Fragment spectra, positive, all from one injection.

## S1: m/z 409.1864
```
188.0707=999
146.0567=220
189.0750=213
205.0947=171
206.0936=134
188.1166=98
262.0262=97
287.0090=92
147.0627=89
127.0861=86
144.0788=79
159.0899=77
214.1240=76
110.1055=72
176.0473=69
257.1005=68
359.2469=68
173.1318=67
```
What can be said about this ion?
Best ion formula, uncertain: C22H25N4O4+. Retention 1.5 min.
Peak formulas, by exact mass: 127.0861 C6H11N2O+; 159.0899 C10H11N2+; 173.1318 C13H17+; 188.0707 C11H10NO2+; 188.1166 C11H14N3+; 206.0936 C12H14O3+•; 257.1005 C13H13N4O2+

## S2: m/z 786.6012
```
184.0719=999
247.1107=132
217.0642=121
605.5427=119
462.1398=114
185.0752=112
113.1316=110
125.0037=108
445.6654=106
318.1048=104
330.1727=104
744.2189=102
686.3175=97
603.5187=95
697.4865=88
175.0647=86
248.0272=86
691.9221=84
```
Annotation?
Best ion formula, uncertain: C44H85NO8P+. Likely class: Glycerophospholipids. This scan alone may not settle the call. Retention 4.9 min.
Peak formulas, by exact mass: 113.1316 C8H17+; 217.0642 C16H9O+; 247.1107 C18H15O+

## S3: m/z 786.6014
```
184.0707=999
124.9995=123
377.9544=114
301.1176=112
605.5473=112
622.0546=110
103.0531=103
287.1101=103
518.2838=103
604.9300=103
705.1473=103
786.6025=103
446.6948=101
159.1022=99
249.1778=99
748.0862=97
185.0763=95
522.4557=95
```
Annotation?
Best ion formula, uncertain: C44H85NO8P+. This scan alone may not settle the call. Retention 4.9 min.

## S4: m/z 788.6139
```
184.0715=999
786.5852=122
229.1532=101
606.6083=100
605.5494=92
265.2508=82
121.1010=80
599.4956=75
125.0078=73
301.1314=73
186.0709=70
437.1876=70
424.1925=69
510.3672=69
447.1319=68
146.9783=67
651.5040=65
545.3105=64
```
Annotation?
Likely the lipid PC 36:1 (C44H86NO8P, [M+H]+). Retention 5.2 min.
Peak formulas, by exact mass: 121.1010 C9H13+; 265.2508 C18H33O+; 605.5494 C39H73O4+

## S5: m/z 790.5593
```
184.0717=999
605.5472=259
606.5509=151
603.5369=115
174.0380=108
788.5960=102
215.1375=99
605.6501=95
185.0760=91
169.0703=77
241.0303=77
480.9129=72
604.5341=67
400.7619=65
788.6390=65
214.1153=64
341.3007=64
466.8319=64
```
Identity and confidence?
Best ion formula, uncertain: C42H81NO10P+. Likely class: Glycerophospholipids. Retention 5.3 min.
Peak formulas, by exact mass: 169.0703 C5H13O6+; 174.0380 C6H8NO5+; 605.5472 C39H73O4+

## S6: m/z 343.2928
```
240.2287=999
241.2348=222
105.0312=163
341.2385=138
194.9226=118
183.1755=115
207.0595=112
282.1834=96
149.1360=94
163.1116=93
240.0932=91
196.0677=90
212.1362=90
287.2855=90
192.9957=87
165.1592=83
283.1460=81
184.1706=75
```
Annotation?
Best ion formula, uncertain: C19H39N2O3+. Some main peaks are unassigned, so the spectrum may be mixed. Retention 5.5 min.

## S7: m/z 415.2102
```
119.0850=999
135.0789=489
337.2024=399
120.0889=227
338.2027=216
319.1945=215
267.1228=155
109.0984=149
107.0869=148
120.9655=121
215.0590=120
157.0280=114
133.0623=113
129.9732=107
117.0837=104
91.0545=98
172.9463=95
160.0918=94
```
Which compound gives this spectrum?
C24H31O6+; most likely C24H30O6 as [M+H]+. No structure assigned. Retention 5.8 min.

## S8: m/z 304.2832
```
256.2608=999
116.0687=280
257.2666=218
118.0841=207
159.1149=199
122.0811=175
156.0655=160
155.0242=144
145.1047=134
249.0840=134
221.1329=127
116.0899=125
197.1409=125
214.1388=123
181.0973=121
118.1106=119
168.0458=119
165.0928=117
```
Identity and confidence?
Best ion formula, uncertain: C17H38NO3+. Some main peaks are unassigned, so the spectrum may be mixed. Retention 5.8 min.

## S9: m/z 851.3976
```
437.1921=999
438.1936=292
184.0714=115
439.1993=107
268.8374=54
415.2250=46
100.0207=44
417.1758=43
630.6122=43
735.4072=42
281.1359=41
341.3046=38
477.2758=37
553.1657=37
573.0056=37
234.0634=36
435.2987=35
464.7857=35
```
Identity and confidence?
Best ion formula, uncertain: C48H60NaO12+. This scan alone may not settle the call. Retention 6.0 min.
Peak formulas, by exact mass: 417.1758 C19H29O10+

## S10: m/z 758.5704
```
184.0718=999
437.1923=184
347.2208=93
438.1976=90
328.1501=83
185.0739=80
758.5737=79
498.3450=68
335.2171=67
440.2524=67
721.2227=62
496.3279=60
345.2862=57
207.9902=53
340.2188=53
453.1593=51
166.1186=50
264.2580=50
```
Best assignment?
Likely the lipid PC 34:2 (C42H80NO8P, [M+H]+). This scan alone may not settle the call. Retention 6.0 min.
Peak formulas, by exact mass: 328.1501 C12H27NO7P+; 347.2208 C21H31O4+; 758.5737 C42H81NO8P+ (precursor)

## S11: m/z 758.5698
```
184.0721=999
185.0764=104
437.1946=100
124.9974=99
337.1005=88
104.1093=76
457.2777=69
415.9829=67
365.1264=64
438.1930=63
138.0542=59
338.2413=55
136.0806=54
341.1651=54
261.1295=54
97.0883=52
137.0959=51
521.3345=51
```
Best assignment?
A weak lead: PC 34:2, C42H80NO8P, [M+H]+. Retention 6.1 min.
Peak formulas, by exact mass: 137.0959 C9H13O+; 138.0542 C7H8NO2+

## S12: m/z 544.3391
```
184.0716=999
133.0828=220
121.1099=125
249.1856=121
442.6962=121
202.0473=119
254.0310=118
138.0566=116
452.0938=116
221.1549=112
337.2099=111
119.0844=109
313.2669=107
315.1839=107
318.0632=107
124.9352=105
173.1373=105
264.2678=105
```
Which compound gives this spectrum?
Best ion formula, uncertain: C28H51NO7P+. Retention 6.4 min.

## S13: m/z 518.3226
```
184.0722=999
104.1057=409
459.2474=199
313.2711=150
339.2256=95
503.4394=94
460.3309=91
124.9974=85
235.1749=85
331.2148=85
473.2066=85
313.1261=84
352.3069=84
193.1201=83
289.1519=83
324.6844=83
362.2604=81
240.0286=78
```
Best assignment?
Likely the lipid LPC 18:3 (C26H48NO7P, [M+H]+). Retention 6.5 min.
Peak formulas, by exact mass: 104.1057 C5H14NO+; 313.2711 C19H37O3+; 459.2474 C23H40O7P+ (loss of C3H9N)

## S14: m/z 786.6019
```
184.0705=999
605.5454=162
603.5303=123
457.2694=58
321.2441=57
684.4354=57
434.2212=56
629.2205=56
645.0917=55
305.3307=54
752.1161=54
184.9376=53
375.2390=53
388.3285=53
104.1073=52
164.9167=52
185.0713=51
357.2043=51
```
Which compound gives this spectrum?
Best ion formula, uncertain: C44H85NO8P+. This scan alone may not settle the call. Retention 6.5 min.

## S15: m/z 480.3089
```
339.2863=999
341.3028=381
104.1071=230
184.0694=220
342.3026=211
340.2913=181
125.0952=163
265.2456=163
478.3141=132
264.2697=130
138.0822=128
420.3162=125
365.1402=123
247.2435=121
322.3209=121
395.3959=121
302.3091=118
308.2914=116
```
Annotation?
Best ion formula, uncertain: C23H47NO7P+. This scan alone may not settle the call. Retention 6.5 min.
Peak formulas, by exact mass: 104.1071 C5H14NO+; 125.0952 C8H13O+; 308.2914 C20H38NO+; 339.2863 C21H39O3+; 341.3028 C21H41O3+

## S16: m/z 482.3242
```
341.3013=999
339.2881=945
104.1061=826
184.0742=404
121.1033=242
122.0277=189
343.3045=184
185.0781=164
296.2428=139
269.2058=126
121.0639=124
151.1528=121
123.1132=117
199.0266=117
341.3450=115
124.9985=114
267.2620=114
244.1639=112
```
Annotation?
Fragments with one fitting formula: 104.1061 C5H14NO+. No formula scored well. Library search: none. Retention 6.6 min.

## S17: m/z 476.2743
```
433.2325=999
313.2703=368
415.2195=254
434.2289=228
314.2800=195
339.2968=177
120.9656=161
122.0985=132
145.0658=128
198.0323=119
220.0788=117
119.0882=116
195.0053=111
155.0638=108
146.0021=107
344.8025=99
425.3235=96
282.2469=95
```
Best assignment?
A weak lead: LPE 16:0, C21H44NO7P, [M+Na]+. Retention 6.6 min.
Peak formulas, by exact mass: 313.2703 C19H37O3+; 415.2195 C19H37NaO6P+ (loss of C2H7NO); 433.2325 C19H39NaO7P+ (loss of C2H5N); 434.2289 C18H38NNaO7P+ (loss of C3H6)

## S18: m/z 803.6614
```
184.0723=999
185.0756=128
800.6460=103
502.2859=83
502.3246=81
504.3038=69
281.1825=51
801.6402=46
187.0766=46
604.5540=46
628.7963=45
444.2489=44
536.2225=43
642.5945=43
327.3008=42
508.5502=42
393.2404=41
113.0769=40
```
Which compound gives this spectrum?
Best ion formula, uncertain: C45H92N2O7P+. Retention 6.7 min.
Peak formulas, by exact mass: 327.3008 C19H39N2O2+; 642.5945 C39H81NO3P+

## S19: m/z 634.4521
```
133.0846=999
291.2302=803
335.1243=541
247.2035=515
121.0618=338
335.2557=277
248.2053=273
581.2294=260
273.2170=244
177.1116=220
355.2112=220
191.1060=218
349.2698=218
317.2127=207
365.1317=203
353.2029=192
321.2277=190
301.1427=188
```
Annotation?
Best ion formula, uncertain: C33H64NO10+. Retention 7.0 min.

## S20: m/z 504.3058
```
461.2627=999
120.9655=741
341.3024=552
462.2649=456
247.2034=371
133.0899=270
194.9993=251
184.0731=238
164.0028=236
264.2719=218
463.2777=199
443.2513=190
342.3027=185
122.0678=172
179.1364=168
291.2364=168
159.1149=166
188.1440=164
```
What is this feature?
Best ion formula, uncertain: C23H48NNaO7P+. This scan alone may not settle the call. Retention 7.1 min.

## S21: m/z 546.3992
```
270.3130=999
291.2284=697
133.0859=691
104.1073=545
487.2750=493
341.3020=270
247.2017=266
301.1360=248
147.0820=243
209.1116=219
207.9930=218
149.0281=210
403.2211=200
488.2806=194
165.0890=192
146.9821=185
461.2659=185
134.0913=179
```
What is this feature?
Best ion formula, uncertain: C29H56NO8+. Some main peaks are unassigned, so the spectrum may be mixed. Retention 7.1 min.

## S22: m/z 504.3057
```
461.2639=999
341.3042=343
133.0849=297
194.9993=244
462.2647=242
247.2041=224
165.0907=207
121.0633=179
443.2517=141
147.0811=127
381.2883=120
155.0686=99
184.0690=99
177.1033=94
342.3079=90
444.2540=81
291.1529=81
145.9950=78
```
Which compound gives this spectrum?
Likely the lipid LPE 18:0 (C23H48NO7P, [M+Na]+). Retention 7.2 min.
Peak formulas, by exact mass: 121.0633 C8H9O+; 133.0849 C6H13O3+; 155.0686 C8H11O3+; 165.0907 C10H13O2+; 247.2041 C17H27O+; 341.3042 C21H41O3+; 443.2517 C21H41NaO6P+ (loss of C2H7NO); 461.2639 C21H43NaO7P+ (loss of C2H5N)

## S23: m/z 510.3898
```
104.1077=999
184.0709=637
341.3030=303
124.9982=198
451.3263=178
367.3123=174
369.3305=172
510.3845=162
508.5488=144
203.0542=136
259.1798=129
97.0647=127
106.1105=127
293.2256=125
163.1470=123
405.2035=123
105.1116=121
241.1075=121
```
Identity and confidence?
A weak lead: LPC O-18:0, C26H56NO6P, [M+H]+. Retention 7.3 min.

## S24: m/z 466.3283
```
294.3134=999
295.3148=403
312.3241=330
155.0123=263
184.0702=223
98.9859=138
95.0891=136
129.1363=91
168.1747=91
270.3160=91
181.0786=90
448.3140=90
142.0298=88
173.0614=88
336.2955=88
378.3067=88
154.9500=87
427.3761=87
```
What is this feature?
A weak lead: LPE O-18:1, C23H48NO6P, [M+H]+. Retention 7.3 min.
Peak formulas, by exact mass: 168.1747 C11H22N+; 270.3160 C18H40N+; 294.3134 C20H40N+; 312.3241 C20H42NO+; 448.3140 C23H47NO5P+ (loss of H2O)

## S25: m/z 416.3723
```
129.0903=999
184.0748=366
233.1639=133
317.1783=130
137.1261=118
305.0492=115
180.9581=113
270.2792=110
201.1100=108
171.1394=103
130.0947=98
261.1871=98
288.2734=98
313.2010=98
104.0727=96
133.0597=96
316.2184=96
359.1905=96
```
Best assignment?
Tentative formulas, best first: C24H50NO4+ (score 0.28, explains 35%). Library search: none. Retention 7.4 min.

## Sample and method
Source: Homo sapiens
Acquired on: maXis
Material: cystic fibrosis sputum
Treatment: culture in medium at set pH
Dose: pH 5
Clinical group: cystic fibrosis
Title: WinCF pH Experiment Dec 2015
Keywords: Cystic Fibrosis
